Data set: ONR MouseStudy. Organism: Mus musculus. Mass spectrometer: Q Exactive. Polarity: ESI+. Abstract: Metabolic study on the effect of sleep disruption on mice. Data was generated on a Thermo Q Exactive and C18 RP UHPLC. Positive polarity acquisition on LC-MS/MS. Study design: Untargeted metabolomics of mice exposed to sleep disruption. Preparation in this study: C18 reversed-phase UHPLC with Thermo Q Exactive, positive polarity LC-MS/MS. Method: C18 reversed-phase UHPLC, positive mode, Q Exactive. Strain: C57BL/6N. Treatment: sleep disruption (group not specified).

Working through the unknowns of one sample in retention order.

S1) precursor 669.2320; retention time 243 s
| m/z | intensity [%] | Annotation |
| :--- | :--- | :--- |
| 319.0961 | 100 | C20H15O4+ |
| 351.1229 | 44 | C21H19O5+ |
| 321.1117 | 33 | C20H17O4+ |
| 320.1015 | 32 |  |
| 341.2664 | 24 |  |
| 121.0285 | 20 | C7H5O2+ |
| 291.1004 | 18 | C19H15O3+ |
| 352.1285 | 17 |  |
| 309.1111 | 16 | C19H17O4+ |
| 335.2189 | 14 |  |
| 167.0703 | 11 | C9H11O3+ |
| 119.0492 | 11 | C8H7O+ |
| 290.0931 | 10 | C19H14O3+• |
| 301.0854 | 10 | C20H13O3+ |
Assignment: Tentative composition C38H37O11+. (p = 0.67)

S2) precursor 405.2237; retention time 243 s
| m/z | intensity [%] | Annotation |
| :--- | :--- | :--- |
| 405.2252 | 100 | precursor |
| 105.0335 | 31 | C7H5O+ |
| 371.2431 | 31 |  |
| 229.1434 | 27 | C12H21O4+ (loss of C9H13NaO2) |
| 109.1012 | 25 | C8H13+ |
| 217.1435 | 19 | C11H21O4+ (loss of C10H13NaO2) |
| 373.1989 | 18 | C20H30NaO5+ (loss of CH4O) |
| 173.1174 | 15 | C9H17O3+ |
| 125.0961 | 13 | C8H13O+ |
| 67.0546 | 12 | C5H7+ |
| 97.1012 | 11 | C7H13+ |
| 121.0284 | 9 | C7H5O2+ |
| 107.0855 | 8 | C8H11+ |
| 155.1066 | 8 | C9H15O2+ |
Assignment: Likely formula C21H34O6 ([M+Na]+, ion C21H34NaO6+). (p = 0.77)

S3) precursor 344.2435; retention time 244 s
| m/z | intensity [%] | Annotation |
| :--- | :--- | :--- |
| 81.0700 | 100 | C6H9+ |
| 291.1949 | 95 | C18H27O3+ (loss of 2 H2O + NH3) |
| 95.0855 | 86 | C7H11+ |
| 169.0860 | 73 | C9H13O3+ (loss of C9H21NO2) |
| 93.0699 | 69 | C7H9+ |
| 105.0699 | 68 | C8H9+ |
| 121.1011 | 63 | C9H13+ |
| 151.0753 | 62 | C9H11O2+ (loss of C9H23NO3) |
| 67.0546 | 62 | C5H7+ |
| 313.1063 | 61 |  |
| 107.0855 | 61 | C8H11+ |
| 79.0544 | 56 | C6H7+ |
| 123.0804 | 55 | C8H11O+ |
| 125.0960 | 54 | C8H13O+ |
Assignment: Tentatively the lipid FA 18:3;O3 (C18H30O5, [M+NH4]+). (p = 0.55)

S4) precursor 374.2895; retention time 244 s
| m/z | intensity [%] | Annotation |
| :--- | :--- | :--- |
| 125.0961 | 100 | C8H13O+ |
| 189.1121 | 88 | C9H17O4+ (loss of C11H23NO) |
| 97.1012 | 73 | C7H13+ |
| 107.0855 | 29 | C8H11+ |
| 107.0491 | 28 | C7H7O+ |
| 83.0856 | 25 | C6H11+ |
| 355.1880 | 23 |  |
| 55.0547 | 23 | C4H7+ |
| 81.0700 | 19 | C6H9+ |
| 171.1019 | 19 | C9H15O3+ |
| 97.0649 | 18 | C6H9O+ |
| 67.0546 | 18 | C5H7+ |
| 153.0910 | 18 | C9H13O2+ |
| 95.0856 | 17 | C7H11+ |
Assignment: Tentative composition C20H40NO5+. A better scan would help confirm this. (p = 0.72)

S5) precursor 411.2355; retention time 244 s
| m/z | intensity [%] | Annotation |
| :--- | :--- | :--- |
| 411.2351 | 100 | precursor |
| 253.1949 | 18 | C19H25+ (loss of CH11NaO7) |
| 195.0992 | 10 | C9H16NaO3+ |
| 299.2000 | 9 |  |
| 211.1481 | 6 | C16H19+ |
| 317.2106 | 6 |  |
| 251.1252 | 5 | C12H20NaO4+ (loss of C8H16O3) |
| 109.1011 | 5 | C8H13+ |
| 107.0856 | 5 | C8H11+ |
| 133.1011 | 4 | C10H13+ |
| 239.1248 | 4 | C11H20NaO4+ (loss of C9H16O3) |
| 149.0964 | 4 | C10H13O+ |
| 95.0856 | 4 | C7H11+ |
| 217.1427 | 4 | C11H21O4+ (loss of C9H15NaO3) |
Assignment: Likely formula C20H36O7 ([M+Na]+, ion C20H36NaO7+). A better scan would help confirm this. (p = 0.92)

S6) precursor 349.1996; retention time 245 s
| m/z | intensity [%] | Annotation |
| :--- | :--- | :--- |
| 349.1988 | 100 | precursor |
| 173.1174 | 25 | C9H17O3+ (loss of C9H13NaO2) |
| 109.1012 | 14 | C8H13+ |
| 155.1067 | 10 | C9H15O2+ (loss of C9H15NaO3) |
| 285.1840 | 8 | C17H26NaO2+ (loss of CH2O2 + H2O) |
| 259.1692 | 8 | C17H23O2+ (loss of CH7NaO3) |
| 261.1461 | 8 | C14H22NaO3+ (loss of C4H8O2) |
| 303.1945 | 7 | C17H28NaO3+ (loss of CH2O2) |
| 67.0546 | 6 | C5H7+ |
| 257.1897 | 6 | C18H25O+ (loss of H5NaO4) |
| 331.1897 | 6 | C18H28NaO4+ (loss of H2O) |
| 81.0700 | 5 | C6H9+ |
| 95.0855 | 5 | C7H11+ |
| 305.1739 | 4 |  |
Assignment: Tentative composition C18H30NaO5+. A better scan would help confirm this. (p = 0.64)

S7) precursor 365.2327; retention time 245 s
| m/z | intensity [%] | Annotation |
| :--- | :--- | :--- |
| 287.1999 | 100 | C19H27O2+ (loss of C2H6O3) |
| 285.1842 | 92 | C19H25O2+ (loss of C2H8O3) |
| 189.1120 | 89 | C9H17O4+ (loss of C12H16O) |
| 125.0960 | 87 | C8H13O+ |
| 113.0960 | 80 | C7H13O+ |
| 349.2009 | 73 | C20H29O5+ (loss of CH4) |
| 107.0855 | 71 | C8H11+ |
| 365.2324 | 67 | precursor |
| 95.0855 | 66 | C7H11+ |
| 173.1326 | 61 | C13H17+ (loss of C8H16O5) |
| 241.1949 | 57 | C18H25+ (loss of C3H8O5) |
| 279.1580 | 56 | C16H23O4+ (loss of C5H10O) |
| 81.0700 | 56 | C6H9+ |
| 303.1945 | 56 | C19H27O3+ (loss of C2H6O2) |
Assignment: Likely formula C21H32O5 ([M+H]+, ion C21H33O5+). A better scan would help confirm this. (p = 0.72)

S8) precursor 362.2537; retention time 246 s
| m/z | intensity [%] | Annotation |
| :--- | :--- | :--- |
| 167.0703 | 100 | C9H11O3+ (loss of C9H25NO3) |
| 93.0699 | 59 | C7H9+ |
| 67.0546 | 56 | C5H7+ |
| 81.0700 | 55 | C6H9+ |
| 95.0855 | 50 | C7H11+ |
| 79.0544 | 47 | C6H7+ |
| 109.1012 | 47 | C8H13+ |
| 107.0855 | 42 | C8H11+ |
| 125.0961 | 38 | C8H13O+ |
| 139.1117 | 35 | C9H15O+ |
| 69.0702 | 34 | C5H9+ |
| 139.0752 | 33 | C8H11O2+ |
| 83.0493 | 33 | C5H7O+ |
| 83.0856 | 29 | C6H11+ |
Assignment: Likely formula C18H32O6 ([M+NH4]+, ion C18H36NO6+). A better scan would help confirm this. (p = 0.83)

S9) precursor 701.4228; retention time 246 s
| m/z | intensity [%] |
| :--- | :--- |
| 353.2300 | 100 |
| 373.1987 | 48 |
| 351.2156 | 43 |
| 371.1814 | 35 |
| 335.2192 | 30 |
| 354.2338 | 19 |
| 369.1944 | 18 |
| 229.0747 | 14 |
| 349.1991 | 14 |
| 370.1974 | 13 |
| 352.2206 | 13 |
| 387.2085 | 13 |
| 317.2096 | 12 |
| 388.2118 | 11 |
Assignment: Ranked ion formulas (unconfirmed): C42H55F2N4O3+, score 0.29.

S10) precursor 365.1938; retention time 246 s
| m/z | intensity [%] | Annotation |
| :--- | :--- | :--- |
| 365.1933 | 100 | precursor |
| 189.1122 | 37 | C9H17O4+ (loss of C11H12O2) |
| 125.0961 | 30 | C8H13O+ |
| 95.0855 | 28 | C7H11+ |
| 107.0856 | 26 | C8H11+ |
| 285.1843 | 25 | C19H25O2+ (loss of CH4O4) |
| 173.1173 | 21 | C9H17O3+ (loss of C11H12O3) |
| 97.1012 | 19 | C7H13+ |
| 347.1841 | 19 | C20H27O5+ (loss of H2O) |
| 81.0700 | 19 | C6H9+ |
| 109.1012 | 18 | C8H13+ |
| 303.1942 | 18 | C19H27O3+ (loss of CH2O3) |
| 121.1011 | 15 | C9H13+ |
| 205.0835 | 14 |  |
Assignment: Tentative composition C20H29O6+. A better scan would help confirm this. (p = 0.71)

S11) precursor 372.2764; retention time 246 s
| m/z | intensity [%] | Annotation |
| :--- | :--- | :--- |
| 109.1012 | 100 | C8H13+ |
| 67.0546 | 68 | C5H7+ |
| 125.0961 | 60 | C8H13O+ |
| 107.0856 | 52 | C8H11+ |
| 81.0701 | 51 | C6H9+ |
| 95.0856 | 50 | C7H11+ |
| 155.1066 | 49 | C9H15O2+ |
| 97.1013 | 47 | C7H13+ |
| 55.0547 | 46 | C4H7+ |
| 355.1872 | 43 |  |
| 167.0706 | 42 | C9H11O3+ |
| 121.0283 | 38 | C7H5O2+ |
| 93.0700 | 37 | C7H9+ |
| 83.0857 | 36 | C6H11+ |
Assignment: Tentative composition C20H38NO5+. A better scan would help confirm this. (p = 0.70).
Possible structures for C20H34O5 [M+NH4]+ (probability): 13,14-dihydro-15-keto-PGF2alpha (LMFA03010027), CCCCCC(=O)CCC1C(O)CC(O)C1CC=CCCCC(=O)O 23%; something else 77%

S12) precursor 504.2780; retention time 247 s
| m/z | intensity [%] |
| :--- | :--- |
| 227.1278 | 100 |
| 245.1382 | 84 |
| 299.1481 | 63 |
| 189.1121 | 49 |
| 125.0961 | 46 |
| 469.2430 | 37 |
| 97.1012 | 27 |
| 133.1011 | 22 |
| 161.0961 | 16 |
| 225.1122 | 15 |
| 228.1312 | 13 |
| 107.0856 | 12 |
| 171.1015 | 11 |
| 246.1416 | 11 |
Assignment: Mass differences fit H2O + NH3 to 469.2430. By mass alone: 133.1011 C10H13+, 107.0856 C8H11+, 97.1012 C7H13+. Ranked ion formulas (unconfirmed): C24H42NO10+, score 0.41; C28H42NO5S+, score 0.11.

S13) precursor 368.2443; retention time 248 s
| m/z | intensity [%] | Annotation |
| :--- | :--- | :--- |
| 287.1999 | 100 | C19H27O2+ (loss of CH7NO3) |
| 217.1588 | 92 | C15H21O+ (loss of C5H13NO4) |
| 305.2102 | 67 | C19H29O3+ (loss of CH5NO2) |
| 263.1638 | 48 | C16H23O3+ (loss of C4H11NO2) |
| 211.0942 | 36 |  |
| 159.1169 | 35 | C12H15+ |
| 269.1898 | 35 | C19H25O+ (loss of CH9NO4) |
| 199.1480 | 32 | C15H19+ (loss of C5H15NO5) |
| 173.1324 | 31 | C13H17+ (loss of C7H17NO5) |
| 333.2053 | 29 | C20H29O4+ (loss of H2O + NH3) |
| 153.0911 | 24 | C9H13O2+ |
| 288.2032 | 23 |  |
| 95.0855 | 23 | C7H11+ |
| 351.2179 | 21 | C20H31O5+ (loss of NH3) |
Assignment: Likely formula C20H30O5 ([M+NH4]+, ion C20H34NO5+). A better scan would help confirm this. (p = 0.77)

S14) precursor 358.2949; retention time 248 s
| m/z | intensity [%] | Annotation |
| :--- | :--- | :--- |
| 95.0855 | 100 | C7H11+ |
| 121.1012 | 91 | C9H13+ |
| 71.0494 | 83 | C4H7O+ |
| 81.0700 | 76 | C6H9+ |
| 317.2110 | 76 |  |
| 135.1167 | 73 | C10H15+ |
| 137.0597 | 72 | C8H9O2+ |
| 67.0546 | 69 | C5H7+ |
| 277.2157 | 69 | C18H29O2+ (loss of C2H11NO2) |
| 107.0855 | 66 | C8H11+ |
| 93.0699 | 65 | C7H9+ |
| 155.1066 | 60 | C9H15O2+ |
| 125.0961 | 60 | C8H13O+ |
| 109.1012 | 60 | C8H13+ |
Assignment: Likely formula C20H36O4 ([M+NH4]+, ion C20H40NO4+). (p = 0.81)

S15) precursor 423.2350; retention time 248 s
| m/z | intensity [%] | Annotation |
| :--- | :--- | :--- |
| 423.2365 | 100 | precursor |
| 131.0491 | 48 | C9H7O+ |
| 189.0887 | 27 | C10H14NaO2+ |
| 179.0340 | 21 | C9H7O4+ |
| 96.0183 | 13 |  |
| 299.0909 | 8 |  |
| 95.0856 | 8 | C7H11+ |
| 81.0701 | 7 | C6H9+ |
| 295.1505 | 7 | C14H24NaO5+ (loss of C7H12O2) |
| 169.0471 | 6 | C6H10NaO4+ |
| 74.0967 | 6 |  |
| 93.0700 | 5 | C7H9+ |
| 109.1012 | 5 | C8H13+ |
| 107.0856 | 5 | C8H11+ |
Assignment: Tentative composition C21H36NaO7+. (p = 0.63)
